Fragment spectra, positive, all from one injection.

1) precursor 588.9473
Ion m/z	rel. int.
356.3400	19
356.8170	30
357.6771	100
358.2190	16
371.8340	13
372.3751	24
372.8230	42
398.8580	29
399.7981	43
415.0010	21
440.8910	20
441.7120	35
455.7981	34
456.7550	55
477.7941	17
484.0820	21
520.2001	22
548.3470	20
Likely inorganic or metal-containing ion. Observed at 36.1 min.

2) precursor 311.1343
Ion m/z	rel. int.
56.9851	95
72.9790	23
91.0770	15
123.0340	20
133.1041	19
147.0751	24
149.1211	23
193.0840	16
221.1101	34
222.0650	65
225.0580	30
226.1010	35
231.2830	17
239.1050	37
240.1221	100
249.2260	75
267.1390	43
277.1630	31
Likely siloxane background ion. This scan alone may not settle the call. Observed at 36.1 min.

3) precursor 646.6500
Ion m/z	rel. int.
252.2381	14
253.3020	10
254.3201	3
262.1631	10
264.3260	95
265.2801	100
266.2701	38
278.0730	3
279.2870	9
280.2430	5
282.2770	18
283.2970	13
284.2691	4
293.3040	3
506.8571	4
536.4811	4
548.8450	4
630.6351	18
Best ion formula, uncertain: C43H84NO2+. Much of the strong signal is not assigned to this ion. Observed at 36.1 min.

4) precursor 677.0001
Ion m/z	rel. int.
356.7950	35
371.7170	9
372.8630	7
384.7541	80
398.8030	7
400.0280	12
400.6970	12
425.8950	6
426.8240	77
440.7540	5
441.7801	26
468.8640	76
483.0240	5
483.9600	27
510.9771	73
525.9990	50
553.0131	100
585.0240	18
Likely inorganic or metal-containing ion. Observed at 36.1 min.

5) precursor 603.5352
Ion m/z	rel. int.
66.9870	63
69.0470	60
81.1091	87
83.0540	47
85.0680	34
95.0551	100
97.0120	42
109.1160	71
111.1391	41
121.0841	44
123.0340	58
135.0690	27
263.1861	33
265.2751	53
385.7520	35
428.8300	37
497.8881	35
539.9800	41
Best ion formula, uncertain: C39H71O4+. This scan alone may not settle the call. Observed at 36.2 min.

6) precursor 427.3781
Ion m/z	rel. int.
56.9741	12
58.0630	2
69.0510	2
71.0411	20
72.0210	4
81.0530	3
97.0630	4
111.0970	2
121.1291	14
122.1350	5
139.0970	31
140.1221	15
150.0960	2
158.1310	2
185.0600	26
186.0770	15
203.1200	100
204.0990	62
The ion is C26H51O4+. This scan alone may not settle the call. Much of the strong signal is not assigned to this ion. Observed at 36.1 min.

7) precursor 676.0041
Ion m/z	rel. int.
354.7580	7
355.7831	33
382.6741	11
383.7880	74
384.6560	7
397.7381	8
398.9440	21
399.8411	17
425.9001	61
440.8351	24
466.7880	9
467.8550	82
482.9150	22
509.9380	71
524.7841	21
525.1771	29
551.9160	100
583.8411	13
Likely inorganic or metal-containing ion. Observed at 36.1 min.

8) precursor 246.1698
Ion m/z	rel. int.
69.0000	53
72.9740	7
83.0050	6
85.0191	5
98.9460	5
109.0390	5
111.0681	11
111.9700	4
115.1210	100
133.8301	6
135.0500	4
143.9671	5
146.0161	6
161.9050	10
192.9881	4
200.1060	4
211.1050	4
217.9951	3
Best ion formula, uncertain: C12H24NO4+. This scan alone may not settle the call. Much of the strong signal is not assigned to this ion. Observed at 36.1 min.

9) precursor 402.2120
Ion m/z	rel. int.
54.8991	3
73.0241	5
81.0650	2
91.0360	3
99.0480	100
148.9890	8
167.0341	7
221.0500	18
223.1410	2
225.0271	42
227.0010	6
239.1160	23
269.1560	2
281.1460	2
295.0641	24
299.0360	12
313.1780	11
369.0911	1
Likely siloxane background ion. This scan alone may not settle the call. Observed at 36.1 min.

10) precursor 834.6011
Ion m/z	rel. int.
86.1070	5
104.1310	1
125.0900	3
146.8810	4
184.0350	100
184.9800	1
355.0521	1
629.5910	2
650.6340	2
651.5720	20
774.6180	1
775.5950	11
Best ion formula, uncertain: C48H85NO8P+. This scan alone may not settle the call. Observed at 36.1 min.

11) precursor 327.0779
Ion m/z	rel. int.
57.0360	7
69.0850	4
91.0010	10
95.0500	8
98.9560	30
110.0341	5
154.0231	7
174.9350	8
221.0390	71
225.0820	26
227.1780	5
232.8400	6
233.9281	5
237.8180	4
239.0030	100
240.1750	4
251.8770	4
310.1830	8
Best ion formula, uncertain: C18H16O4P+. Observed at 36.1 min.

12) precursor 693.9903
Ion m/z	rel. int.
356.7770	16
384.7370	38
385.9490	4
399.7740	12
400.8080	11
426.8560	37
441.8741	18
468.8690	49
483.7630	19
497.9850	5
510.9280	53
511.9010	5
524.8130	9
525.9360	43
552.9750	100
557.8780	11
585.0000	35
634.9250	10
Likely inorganic or metal-containing ion. Observed at 36.1 min.

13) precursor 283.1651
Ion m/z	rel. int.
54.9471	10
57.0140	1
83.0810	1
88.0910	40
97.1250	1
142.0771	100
Best ion formula, uncertain: C14H23N2O4+. This scan alone may not settle the call. Observed at 36.1 min.
Chance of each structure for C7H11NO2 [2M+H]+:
- 1-morpholin-4-ylprop-2-en-1-one, C=CC(=O)N1CCOCC1 (0.24)
- none of these (0.76)
Assigned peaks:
- 142.0771: C11H10+•

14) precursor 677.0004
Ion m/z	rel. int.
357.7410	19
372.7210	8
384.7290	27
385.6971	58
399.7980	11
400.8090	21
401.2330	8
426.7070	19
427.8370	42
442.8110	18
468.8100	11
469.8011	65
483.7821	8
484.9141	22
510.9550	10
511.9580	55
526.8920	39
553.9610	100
Likely inorganic or metal-containing ion. Observed at 36.2 min.

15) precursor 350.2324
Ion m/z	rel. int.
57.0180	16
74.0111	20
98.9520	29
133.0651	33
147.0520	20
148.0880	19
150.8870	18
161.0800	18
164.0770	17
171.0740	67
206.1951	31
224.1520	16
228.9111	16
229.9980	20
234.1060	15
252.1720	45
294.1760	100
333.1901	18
Best ion formula, uncertain: C20H32NO4+. Much of the strong signal is not assigned to this ion. Observed at 36.2 min.

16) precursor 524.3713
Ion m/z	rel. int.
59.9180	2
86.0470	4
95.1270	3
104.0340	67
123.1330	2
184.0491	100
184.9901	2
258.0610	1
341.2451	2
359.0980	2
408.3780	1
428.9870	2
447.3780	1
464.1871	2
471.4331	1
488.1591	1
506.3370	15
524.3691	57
Best ion formula, uncertain: C26H55NO7P+. Observed at 36.1 min.
Assigned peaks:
- 104.0340: C3H6NO3+
- 524.3691: precursor

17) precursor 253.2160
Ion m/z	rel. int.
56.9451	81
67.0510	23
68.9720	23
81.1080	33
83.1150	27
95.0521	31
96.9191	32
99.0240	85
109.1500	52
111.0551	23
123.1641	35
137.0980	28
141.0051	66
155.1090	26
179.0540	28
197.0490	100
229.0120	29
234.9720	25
No confident formula. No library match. Observed at 36.1 min.

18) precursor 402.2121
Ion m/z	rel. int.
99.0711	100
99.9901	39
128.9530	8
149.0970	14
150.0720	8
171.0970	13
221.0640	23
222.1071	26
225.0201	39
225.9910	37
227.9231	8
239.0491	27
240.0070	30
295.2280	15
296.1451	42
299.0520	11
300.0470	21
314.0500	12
Likely siloxane background ion. This scan alone may not settle the call. Observed at 36.1 min.

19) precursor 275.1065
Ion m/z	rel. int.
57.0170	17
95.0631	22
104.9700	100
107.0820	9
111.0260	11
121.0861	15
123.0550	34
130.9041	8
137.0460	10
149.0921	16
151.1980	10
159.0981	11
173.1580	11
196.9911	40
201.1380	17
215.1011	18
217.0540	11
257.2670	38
No confident formula. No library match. Observed at 36.1 min.

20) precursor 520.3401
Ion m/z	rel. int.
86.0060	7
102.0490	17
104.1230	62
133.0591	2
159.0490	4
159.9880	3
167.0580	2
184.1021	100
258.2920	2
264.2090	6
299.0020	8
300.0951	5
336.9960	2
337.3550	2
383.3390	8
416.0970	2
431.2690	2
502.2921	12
The ion is C26H51NO7P+. This scan alone may not settle the call. Observed at 36.2 min.

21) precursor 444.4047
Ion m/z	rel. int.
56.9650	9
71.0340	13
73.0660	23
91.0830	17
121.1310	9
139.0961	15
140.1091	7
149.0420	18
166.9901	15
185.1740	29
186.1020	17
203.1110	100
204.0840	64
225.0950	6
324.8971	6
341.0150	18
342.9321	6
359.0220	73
Best ion formula, uncertain: C26H54NO4+. This scan alone may not settle the call. Much of the strong signal is not assigned to this ion. Observed at 36.1 min.

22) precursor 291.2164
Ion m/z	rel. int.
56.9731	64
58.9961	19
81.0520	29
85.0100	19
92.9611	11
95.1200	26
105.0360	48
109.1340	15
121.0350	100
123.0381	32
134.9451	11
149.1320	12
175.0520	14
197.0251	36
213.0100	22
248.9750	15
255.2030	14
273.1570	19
No confident formula. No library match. Observed at 36.1 min.

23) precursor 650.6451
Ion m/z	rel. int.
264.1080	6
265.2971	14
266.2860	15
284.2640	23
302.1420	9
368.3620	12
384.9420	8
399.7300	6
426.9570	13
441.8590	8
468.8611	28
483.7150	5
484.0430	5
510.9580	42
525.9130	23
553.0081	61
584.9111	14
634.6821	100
Best ion formula, uncertain: C42H84NO3+. Much of the strong signal is not assigned to this ion. Observed at 36.1 min.

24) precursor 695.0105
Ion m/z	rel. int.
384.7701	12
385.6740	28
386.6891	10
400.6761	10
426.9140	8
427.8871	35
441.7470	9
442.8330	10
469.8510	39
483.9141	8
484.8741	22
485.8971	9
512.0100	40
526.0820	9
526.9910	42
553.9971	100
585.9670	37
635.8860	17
Likely inorganic or metal-containing ion. Observed at 36.1 min.

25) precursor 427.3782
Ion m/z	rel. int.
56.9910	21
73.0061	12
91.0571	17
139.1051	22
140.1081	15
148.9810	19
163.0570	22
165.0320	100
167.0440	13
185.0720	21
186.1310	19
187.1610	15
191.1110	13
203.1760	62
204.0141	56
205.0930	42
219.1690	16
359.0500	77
The ion is C26H51O4+. This scan alone may not settle the call. Much of the strong signal is not assigned to this ion. Observed at 36.1 min.

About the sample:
Organism or sample type: Homo sapiens
Acquired on: Orbitrap Eclipse
Sample: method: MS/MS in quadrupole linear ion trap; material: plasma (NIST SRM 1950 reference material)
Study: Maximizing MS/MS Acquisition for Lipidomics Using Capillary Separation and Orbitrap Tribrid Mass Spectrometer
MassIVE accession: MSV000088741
